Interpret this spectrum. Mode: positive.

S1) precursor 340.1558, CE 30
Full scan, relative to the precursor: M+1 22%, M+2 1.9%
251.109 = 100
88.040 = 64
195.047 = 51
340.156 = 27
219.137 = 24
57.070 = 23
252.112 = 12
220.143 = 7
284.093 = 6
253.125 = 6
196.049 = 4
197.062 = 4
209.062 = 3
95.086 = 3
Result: Best ion formula, uncertain: C17H26NO4S+. The call may need more than this one scan. RT 10.1 min.
Peak formulas, by exact mass: 57.070 C4H9+; 88.040 C3H6NO2+; 195.047 C10H11O2S+ loss of C7H15NO2; 219.137 C14H19O2+ loss of C3H7NO2S; 251.109 C14H19O2S+ loss of C3H7NO2; 253.125 C14H21O2S+ loss of C3H5NO2; 340.156 precursor

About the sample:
Source: Homo sapiens
Sample metadata: material: colorectal cancer cells; treatment: nicotinamide 10 mM for 6 h, then pyruvate deprivation; method: positive mode, HSS T3 reversed phase; time: 72 h pyruvate deprivation; strain: RKO; chromatography: Reversed phase; ACQUITY UPLC HSS T3 (100 x 2.1mm,1.8um)
Project: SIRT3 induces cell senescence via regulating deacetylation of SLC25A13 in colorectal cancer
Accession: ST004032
